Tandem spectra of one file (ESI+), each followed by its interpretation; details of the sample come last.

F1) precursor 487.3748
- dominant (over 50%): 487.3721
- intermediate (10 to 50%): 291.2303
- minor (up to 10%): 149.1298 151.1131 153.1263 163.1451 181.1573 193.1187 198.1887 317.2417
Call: Tentatively the lipid FA 19:2 ester of 3-hydroxydecanoic acid (C29H52O4, [M+Na]+). This ion alone may not settle the call. Elutes at 385 s.
Assigned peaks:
193.1187 = C10H18NaO2+
487.3721 = C29H52NaO4+ (precursor)

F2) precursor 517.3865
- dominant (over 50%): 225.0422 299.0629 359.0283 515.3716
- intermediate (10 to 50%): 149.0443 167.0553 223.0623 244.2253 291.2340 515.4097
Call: Fragments with one fitting formula: 149.0443 C5H9O5+. Elutes at 391 s.

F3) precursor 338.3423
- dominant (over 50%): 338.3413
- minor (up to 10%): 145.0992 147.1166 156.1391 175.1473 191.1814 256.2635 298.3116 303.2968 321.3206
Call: Ion C22H44NO+, likely [M+H]+ of C22H43NO; structure open. Elutes at 368 s.

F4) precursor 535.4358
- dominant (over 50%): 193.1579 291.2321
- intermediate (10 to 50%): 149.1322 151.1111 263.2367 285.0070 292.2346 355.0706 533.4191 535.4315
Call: Ion formula probably C33H59O5+. Elutes at 387 s.
Assigned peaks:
193.1579 = C13H21O+
263.2367 = C18H31O+
535.4315 = C33H59O5+ (precursor)

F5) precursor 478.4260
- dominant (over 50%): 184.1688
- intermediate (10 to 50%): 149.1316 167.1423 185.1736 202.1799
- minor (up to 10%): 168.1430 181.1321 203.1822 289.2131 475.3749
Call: Ion C30H56NO3+, likely [M+H]+ of C30H55NO3; structure open. Elutes at 383 s.
Assigned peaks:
167.1423 = C11H19O+
184.1688 = C11H22NO+
202.1799 = C11H24NO2+

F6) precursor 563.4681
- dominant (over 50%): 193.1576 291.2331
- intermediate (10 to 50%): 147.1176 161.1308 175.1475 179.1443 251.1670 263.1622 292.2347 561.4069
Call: No confident match or formula. Elutes at 371 s.

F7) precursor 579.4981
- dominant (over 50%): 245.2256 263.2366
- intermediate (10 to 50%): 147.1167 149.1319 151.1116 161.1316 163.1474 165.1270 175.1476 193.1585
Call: Tentatively CCCCCCC(O)CC=CCCCCCCCC(=O)OC(CC=CCCCCCCCC(=O)O)CCCCCC or a related isomer (C36H66O5, [M+H]+). Elutes at 380 s.
Assigned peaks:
165.1270 = C11H17O+
193.1585 = C13H21O+
245.2256 = C18H29+
263.2366 = C18H31O+
Possible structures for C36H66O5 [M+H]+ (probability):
CCCCCCC(O)CC=CCCCCCCCC(=O)OC(CC=CCCCCCCCC(=O)O)CCCCCC (0.10)
CCCCCCC(CC=CCCCCCCCC(=O)O)OC(CC=CCCCCCCCC(=O)O)CCCCCC (0.07)
CCCCCC=CCC(CCCCCCCCC(=O)O)OC(CC=CCCCCC)CCCCCCCCC(=O)O (0.05)
10-[(Z)-10-hydroxyoctadec-12-enoyl]oxyoctadec-12-enoic acid, CCCCCC=CCC(O)CCCCCCCCC(=O)OC(CC=CCCCCC)CCCCCCCCC(=O)O (0.04)
CCCCCC=CCCC(CCCCCCCC(=O)O)OC(CCC=CCCCCC)CCCCCCCC(=O)O (0.03)
something else (0.71)

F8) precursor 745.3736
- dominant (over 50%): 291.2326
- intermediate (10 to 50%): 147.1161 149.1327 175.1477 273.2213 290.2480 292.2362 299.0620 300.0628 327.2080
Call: Not annotated. Elutes at 386 s.

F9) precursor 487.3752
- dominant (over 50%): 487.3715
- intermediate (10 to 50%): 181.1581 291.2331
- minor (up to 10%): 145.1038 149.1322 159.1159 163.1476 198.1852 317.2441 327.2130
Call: Fragments with one fitting formula: 159.1159 C12H15+. Elutes at 386 s.

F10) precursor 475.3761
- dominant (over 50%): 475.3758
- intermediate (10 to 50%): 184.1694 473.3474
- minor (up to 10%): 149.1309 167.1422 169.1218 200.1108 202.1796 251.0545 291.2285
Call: Ion formula probably C28H52NaO4+. This ion alone may not settle the call. Elutes at 388 s.

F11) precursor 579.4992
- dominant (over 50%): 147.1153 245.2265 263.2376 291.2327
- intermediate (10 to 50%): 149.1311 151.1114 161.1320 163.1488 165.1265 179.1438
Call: Tentatively CCCCCCC(O)CC=CCCCCCCCC(=O)OC(CC=CCCCCCCCC(=O)O)CCCCCC or a related isomer (C36H66O5, [M+H]+). Elutes at 368 s.
Assigned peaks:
165.1265 = C11H17O+
245.2265 = C18H29+
263.2376 = C18H31O+
Possible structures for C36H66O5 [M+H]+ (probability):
CCCCCCC(O)CC=CCCCCCCCC(=O)OC(CC=CCCCCCCCC(=O)O)CCCCCC (0.10)
CCCCCCC(CC=CCCCCCCCC(=O)O)OC(CC=CCCCCCCCC(=O)O)CCCCCC (0.07)
CCCCCC=CCC(CCCCCCCCC(=O)O)OC(CC=CCCCCC)CCCCCCCCC(=O)O (0.05)
10-[(Z)-10-hydroxyoctadec-12-enoyl]oxyoctadec-12-enoic acid, CCCCCC=CCC(O)CCCCCCCCC(=O)OC(CC=CCCCCC)CCCCCCCCC(=O)O (0.04)
CCCCCC=CCCC(CCCCCCCC(=O)O)OC(CCC=CCCCCC)CCCCCCCC(=O)O (0.03)
something else (0.71)

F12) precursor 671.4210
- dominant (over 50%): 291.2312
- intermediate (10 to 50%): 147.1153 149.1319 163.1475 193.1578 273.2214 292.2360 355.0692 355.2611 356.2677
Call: Not annotated. Elutes at 377 s.

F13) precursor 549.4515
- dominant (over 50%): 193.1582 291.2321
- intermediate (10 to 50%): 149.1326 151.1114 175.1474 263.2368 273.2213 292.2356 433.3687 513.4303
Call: Ion formula probably C34H61O5+. Elutes at 366 s.
Assigned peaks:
193.1582 = C13H21O+
263.2368 = C18H31O+
273.2213 = C19H29O+
433.3687 = C28H49O3+
513.4303 = C34H57O3+

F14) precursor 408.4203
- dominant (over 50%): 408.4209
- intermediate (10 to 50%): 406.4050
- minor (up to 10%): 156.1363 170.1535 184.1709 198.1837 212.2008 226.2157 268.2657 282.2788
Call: Ion formula probably C27H54NO+. This scan alone may not settle the call. Elutes at 401 s.

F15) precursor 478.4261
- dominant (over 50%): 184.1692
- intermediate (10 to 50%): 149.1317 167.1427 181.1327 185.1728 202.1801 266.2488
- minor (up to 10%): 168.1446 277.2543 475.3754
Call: Ion C30H56NO3+, likely [M+H]+ of C30H55NO3; structure open. Elutes at 376 s.
Assigned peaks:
167.1427 = C11H19O+
184.1692 = C11H22NO+
202.1801 = C11H24NO2+

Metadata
Instrument: maXis
Material: synthetic acyl ester mixture with fatty acid C19:2
Run type: standard
Method: LC-MS/MS, maXis Q-ToF, positive mode
Study: Synthetic mixtures of acyl esters
Accession: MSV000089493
